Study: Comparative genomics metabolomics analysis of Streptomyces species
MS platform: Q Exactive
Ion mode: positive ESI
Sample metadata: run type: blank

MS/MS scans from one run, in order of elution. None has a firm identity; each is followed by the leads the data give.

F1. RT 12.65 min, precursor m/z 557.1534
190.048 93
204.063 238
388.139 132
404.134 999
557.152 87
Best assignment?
Tentative formulas, best first: C28H26N2NaO9+ 0.10. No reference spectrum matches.

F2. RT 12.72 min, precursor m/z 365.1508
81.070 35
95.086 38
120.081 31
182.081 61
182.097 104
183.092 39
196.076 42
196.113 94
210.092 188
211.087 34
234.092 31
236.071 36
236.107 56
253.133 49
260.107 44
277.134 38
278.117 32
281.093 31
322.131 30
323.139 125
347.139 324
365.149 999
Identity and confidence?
Ion C21H21N2O4+, likely [M+H]+ of C21H20N2O4; structure open. Estimated probability 0.88.
Annotated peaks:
  81.070: C6H9+
  95.086: C7H11+
  120.081: C8H10N+
  182.081: C9H12NO3+
  182.097: C13H12N+
  183.092: C12H11N2+
  196.076: C13H10NO+
  196.113: C14H14N+
  210.092: C14H12NO+
  211.087: C13H11N2O+
  234.092: C16H12NO+
  236.071: C15H10NO2+
  260.107: C18H14NO+
  277.134: C18H17N2O+
  281.093: C16H13N2O3+
  323.139: C19H19N2O3+
  347.139: C21H19N2O3+
  365.149: C21H21N2O4+ precursor

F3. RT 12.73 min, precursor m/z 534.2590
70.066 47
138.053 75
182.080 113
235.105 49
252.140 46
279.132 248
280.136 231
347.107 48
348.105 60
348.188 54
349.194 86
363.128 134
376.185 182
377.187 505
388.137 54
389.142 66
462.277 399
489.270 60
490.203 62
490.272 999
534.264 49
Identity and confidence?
Mass differences fit CO2 to 490.272. No formula scored well. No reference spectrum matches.

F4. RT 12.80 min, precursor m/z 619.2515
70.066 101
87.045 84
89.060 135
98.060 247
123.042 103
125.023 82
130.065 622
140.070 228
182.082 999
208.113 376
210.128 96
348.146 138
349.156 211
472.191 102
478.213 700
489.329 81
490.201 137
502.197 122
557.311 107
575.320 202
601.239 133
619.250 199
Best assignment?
By mass alone: 130.065 C9H8N+, 125.023 C6H5O3+, 98.060 C5H8NO+, 89.060 C4H9O2+. Possible markers: 130.065 (indole methylene). Tentative formulas, best first: C30H39N2O12+ 0.16. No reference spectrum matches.

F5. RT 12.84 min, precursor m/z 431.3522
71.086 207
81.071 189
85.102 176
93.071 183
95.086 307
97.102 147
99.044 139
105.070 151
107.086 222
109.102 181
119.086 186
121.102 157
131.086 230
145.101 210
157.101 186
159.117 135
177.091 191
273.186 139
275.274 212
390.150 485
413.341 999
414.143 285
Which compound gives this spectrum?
Ion formula C28H47O3+; adduct and structure open. Estimated probability 0.99.
Annotated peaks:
  71.086: C5H11+
  81.071: C6H9+
  85.102: C6H13+
  93.071: C7H9+
  95.086: C7H11+
  97.102: C7H13+
  99.044: C5H7O2+
  105.070: C8H9+
  107.086: C8H11+
  109.102: C8H13+
  119.086: C9H11+
  121.102: C9H13+
  131.086: C10H11+
  145.101: C11H13+
  157.101: C12H13+
  159.117: C12H15+
  177.091: C11H13O2+
  273.186: C18H25O2+
  275.274: C20H35+

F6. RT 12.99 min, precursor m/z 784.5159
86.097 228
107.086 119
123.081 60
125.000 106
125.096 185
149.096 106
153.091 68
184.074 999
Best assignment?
By mass alone: 149.096 C10H13O+, 125.096 C8H13O+, 123.081 C8H11O+, 107.086 C8H11+, 86.097 C5H12N+. No formula scored well. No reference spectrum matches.

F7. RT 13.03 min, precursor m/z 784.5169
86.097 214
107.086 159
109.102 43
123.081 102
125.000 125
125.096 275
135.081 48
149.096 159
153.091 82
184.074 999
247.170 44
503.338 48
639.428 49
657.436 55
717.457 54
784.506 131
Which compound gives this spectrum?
By mass alone: 149.096 C10H13O+, 125.096 C8H13O+, 123.081 C8H11O+, 107.086 C8H11+, 86.097 C5H12N+. No formula scored well. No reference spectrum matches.

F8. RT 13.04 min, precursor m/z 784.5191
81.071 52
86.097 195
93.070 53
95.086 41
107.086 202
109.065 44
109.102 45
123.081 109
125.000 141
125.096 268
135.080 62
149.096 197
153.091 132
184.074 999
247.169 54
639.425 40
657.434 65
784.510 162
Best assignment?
By mass alone: 149.096 C10H13O+, 135.080 C9H11O+, 125.096 C8H13O+, 123.081 C8H11O+, 107.086 C8H11+, 93.070 C7H9+, 86.097 C5H12N+, 81.071 C6H9+. No formula scored well. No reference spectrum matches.

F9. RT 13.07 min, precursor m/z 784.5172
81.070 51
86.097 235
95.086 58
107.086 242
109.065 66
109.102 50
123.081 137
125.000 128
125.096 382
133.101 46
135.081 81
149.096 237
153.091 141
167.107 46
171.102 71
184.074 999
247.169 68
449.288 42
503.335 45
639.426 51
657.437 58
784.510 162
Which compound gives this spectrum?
By mass alone: 171.102 C9H15O3+, 149.096 C10H13O+, 135.081 C9H11O+, 125.096 C8H13O+, 123.081 C8H11O+, 109.065 C7H9O+, 107.086 C8H11+, 95.086 C7H11+, 86.097 C5H12N+, 81.070 C6H9+. No formula scored well. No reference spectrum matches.

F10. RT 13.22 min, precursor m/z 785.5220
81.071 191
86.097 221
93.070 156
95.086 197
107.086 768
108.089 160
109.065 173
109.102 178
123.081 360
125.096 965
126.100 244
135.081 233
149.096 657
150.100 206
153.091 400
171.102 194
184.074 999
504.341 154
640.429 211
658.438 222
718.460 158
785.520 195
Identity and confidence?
By mass alone: 171.102 C9H15O3+, 149.096 C10H13O+, 135.081 C9H11O+, 125.096 C8H13O+, 123.081 C8H11O+, 109.102 C8H13+, 109.065 C7H9O+, 107.086 C8H11+, 95.086 C7H11+, 93.070 C7H9+, 86.097 C5H12N+, 81.071 C6H9+. No formula scored well. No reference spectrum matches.

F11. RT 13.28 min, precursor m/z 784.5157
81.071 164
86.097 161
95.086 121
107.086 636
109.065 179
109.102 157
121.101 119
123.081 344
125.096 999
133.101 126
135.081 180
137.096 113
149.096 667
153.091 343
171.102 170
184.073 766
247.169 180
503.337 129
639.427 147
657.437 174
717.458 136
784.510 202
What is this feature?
A weak lead: PS 36:4, C42H74NO10P, [M+H]+. A better scan would help confirm this. Estimated probability 0.69.
Annotated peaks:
  81.071: C6H9+
  86.097: C5H12N+
  95.086: C7H11+
  107.086: C8H11+
  109.065: C7H9O+
  109.102: C8H13+
  121.101: C9H13+
  123.081: C8H11O+
  125.096: C8H13O+
  133.101: C10H13+
  135.081: C9H11O+
  137.096: C9H13O+
  149.096: C10H13O+
  153.091: C9H13O2+
  171.102: C9H15O3+
  184.073: C5H15NO4P+
  247.169: C16H23O2+
  717.458: C37H68NO10P+•
  784.510: C42H75NO10P+ precursor

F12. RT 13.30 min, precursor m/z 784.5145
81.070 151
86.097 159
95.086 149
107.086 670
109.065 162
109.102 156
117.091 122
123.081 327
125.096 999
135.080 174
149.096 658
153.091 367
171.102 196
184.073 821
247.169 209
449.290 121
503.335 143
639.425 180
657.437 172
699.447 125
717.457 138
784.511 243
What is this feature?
Likely the lipid PS 36:4 (C42H74NO10P, [M+H]+). A better scan would help confirm this. Estimated probability 0.71.
Annotated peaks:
  81.070: C6H9+
  86.097: C5H12N+
  95.086: C7H11+
  107.086: C8H11+
  109.065: C7H9O+
  109.102: C8H13+
  117.091: C6H13O2+
  123.081: C8H11O+
  125.096: C8H13O+
  135.080: C9H11O+
  149.096: C10H13O+
  153.091: C9H13O2+
  171.102: C9H15O3+
  184.073: C5H15NO4P+
  247.169: C16H23O2+
  449.290: C26H41O6+
  503.335: C23H52O9P+
  639.425: C32H64O10P+
  699.447: C37H66NO9P+•
  784.511: C42H75NO10P+ precursor

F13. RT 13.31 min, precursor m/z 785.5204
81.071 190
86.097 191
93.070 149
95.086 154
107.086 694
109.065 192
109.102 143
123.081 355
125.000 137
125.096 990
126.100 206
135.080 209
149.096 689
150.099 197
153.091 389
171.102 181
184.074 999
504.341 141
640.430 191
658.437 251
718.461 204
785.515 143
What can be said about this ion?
By mass alone: 171.102 C9H15O3+, 149.096 C10H13O+, 135.080 C9H11O+, 125.096 C8H13O+, 123.081 C8H11O+, 109.102 C8H13+, 109.065 C7H9O+, 107.086 C8H11+, 95.086 C7H11+, 93.070 C7H9+, 86.097 C5H12N+, 81.071 C6H9+. No formula scored well. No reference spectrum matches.

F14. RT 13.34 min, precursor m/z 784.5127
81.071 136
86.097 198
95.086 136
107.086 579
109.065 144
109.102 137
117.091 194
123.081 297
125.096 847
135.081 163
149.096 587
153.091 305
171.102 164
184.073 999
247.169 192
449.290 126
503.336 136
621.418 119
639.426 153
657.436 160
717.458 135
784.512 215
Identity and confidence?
Likely the lipid PS 36:4 (C42H74NO10P, [M+H]+). Estimated probability 0.81.
Annotated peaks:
  81.071: C6H9+
  86.097: C5H12N+
  95.086: C7H11+
  107.086: C8H11+
  109.065: C7H9O+
  109.102: C8H13+
  117.091: C6H13O2+
  123.081: C8H11O+
  125.096: C8H13O+
  135.081: C9H11O+
  149.096: C10H13O+
  153.091: C9H13O2+
  171.102: C9H15O3+
  184.073: C5H15NO4P+
  247.169: C16H23O2+
  449.290: C26H41O6+
  621.418: C39H57O6+
  717.458: C37H68NO10P+•
  784.512: C42H75NO10P+ precursor

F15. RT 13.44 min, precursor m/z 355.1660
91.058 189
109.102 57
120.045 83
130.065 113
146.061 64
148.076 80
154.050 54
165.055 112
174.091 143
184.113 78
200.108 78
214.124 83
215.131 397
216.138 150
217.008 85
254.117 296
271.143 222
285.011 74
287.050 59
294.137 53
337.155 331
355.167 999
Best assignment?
[M+H]+ of C20H22N2O4; best candidate, uncertain: Asperorydine H, CNc1cccc2c1C(=O)C1C3C(O)=C(C(C)=O)C(=O)N3C(C)(C)C1C2. Estimated probability 0.59.
Annotated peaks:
  109.102: C8H13+
  120.045: C7H6NO+
  130.065: C9H8N+
  146.061: C9H8NO+
  148.076: C9H10NO+
  154.050: C7H8NO3+
  165.055: C9H9O3+
  174.091: C11H12NO+
  184.113: C13H14N+
  200.108: C13H14NO+
  215.131: C14H17NO+•
  216.138: C14H18NO+
  254.117: C16H16NO2+
  294.137: C18H18N2O2+•
  337.155: C20H21N2O3+
  355.167: C20H23N2O4+ precursor
Possible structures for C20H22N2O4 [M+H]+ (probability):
  Asperorydine H, CNc1cccc2c1C(=O)C1C3C(O)=C(C(C)=O)C(=O)N3C(C)(C)C1C2 (59%)
  not listed (41%)

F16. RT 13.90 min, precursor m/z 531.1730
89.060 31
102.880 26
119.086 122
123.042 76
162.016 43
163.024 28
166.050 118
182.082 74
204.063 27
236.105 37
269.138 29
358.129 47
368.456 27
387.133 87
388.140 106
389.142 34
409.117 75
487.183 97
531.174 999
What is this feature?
By mass alone: 119.086 C9H11+, 89.060 C4H9O2+. Possible markers: 89.060 (polyethylene glycol unit). No formula scored well. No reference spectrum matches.

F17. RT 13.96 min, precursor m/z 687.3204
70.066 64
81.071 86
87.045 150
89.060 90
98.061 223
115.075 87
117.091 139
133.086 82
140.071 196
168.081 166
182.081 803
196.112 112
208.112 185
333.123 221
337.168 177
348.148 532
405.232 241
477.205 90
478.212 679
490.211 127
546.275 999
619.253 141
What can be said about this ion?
By mass alone: 140.071 C7H10NO2+, 117.091 C6H13O2+, 115.075 C6H11O2+, 98.061 C5H8NO+, 89.060 C4H9O2+, 87.045 C4H7O2+, 81.071 C6H9+. No formula scored well. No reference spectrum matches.

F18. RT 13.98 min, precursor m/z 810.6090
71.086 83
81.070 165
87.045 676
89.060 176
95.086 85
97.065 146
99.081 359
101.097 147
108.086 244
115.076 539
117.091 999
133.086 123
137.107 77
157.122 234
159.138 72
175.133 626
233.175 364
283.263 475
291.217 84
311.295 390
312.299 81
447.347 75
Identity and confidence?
By mass alone: 159.138 C9H19O2+, 133.086 C6H13O3+, 117.091 C6H13O2+, 115.076 C6H11O2+, 101.097 C6H13O+, 99.081 C6H11O+, 97.065 C6H9O+, 95.086 C7H11+, 89.060 C4H9O2+, 87.045 C4H7O2+, 81.070 C6H9+, 71.086 C5H11+. Possible markers: 89.060 (polyethylene glycol unit). No formula scored well. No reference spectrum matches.

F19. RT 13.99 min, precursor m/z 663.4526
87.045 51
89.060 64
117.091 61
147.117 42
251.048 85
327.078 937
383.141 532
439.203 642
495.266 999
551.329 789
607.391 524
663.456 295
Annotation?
Mass differences fit C4H8 to 607.391. By mass alone: 117.091 C6H13O2+, 89.060 C4H9O2+, 87.045 C4H7O2+. Tentative formulas, best first: C42H64O4P+ 0.35; C44H59N2O3+ 0.15. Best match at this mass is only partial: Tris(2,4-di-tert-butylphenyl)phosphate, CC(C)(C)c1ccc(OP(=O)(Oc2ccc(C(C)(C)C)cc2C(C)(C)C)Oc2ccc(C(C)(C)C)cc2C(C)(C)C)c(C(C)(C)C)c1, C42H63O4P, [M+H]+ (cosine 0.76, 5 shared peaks).

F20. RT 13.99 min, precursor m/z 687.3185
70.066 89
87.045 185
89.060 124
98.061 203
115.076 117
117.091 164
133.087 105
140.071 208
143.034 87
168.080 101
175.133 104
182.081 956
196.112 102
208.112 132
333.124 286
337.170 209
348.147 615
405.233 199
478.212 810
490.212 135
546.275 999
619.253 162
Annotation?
By mass alone: 143.034 C6H7O4+, 140.071 C7H10NO2+, 133.087 C6H13O3+, 117.091 C6H13O2+, 115.076 C6H11O2+, 98.061 C5H8NO+, 89.060 C4H9O2+, 87.045 C4H7O2+, 70.066 C4H8N+. No formula scored well. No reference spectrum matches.

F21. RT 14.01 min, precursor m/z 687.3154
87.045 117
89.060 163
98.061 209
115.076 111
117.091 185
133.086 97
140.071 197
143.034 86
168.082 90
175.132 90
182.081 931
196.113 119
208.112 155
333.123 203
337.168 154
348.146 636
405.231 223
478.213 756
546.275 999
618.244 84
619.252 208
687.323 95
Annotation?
By mass alone: 168.082 C12H10N+, 140.071 C7H10NO2+, 133.086 C6H13O3+, 117.091 C6H13O2+, 115.076 C6H11O2+, 98.061 C5H8NO+, 89.060 C4H9O2+, 87.045 C4H7O2+. Possible markers: 89.060 (polyethylene glycol unit). No formula scored well. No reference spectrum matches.

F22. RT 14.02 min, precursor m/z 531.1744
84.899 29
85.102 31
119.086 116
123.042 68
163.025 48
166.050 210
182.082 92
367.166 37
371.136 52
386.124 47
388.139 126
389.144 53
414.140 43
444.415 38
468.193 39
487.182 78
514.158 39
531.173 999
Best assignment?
By mass alone: 119.086 C9H11+, 85.102 C6H13+. No formula scored well. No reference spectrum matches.
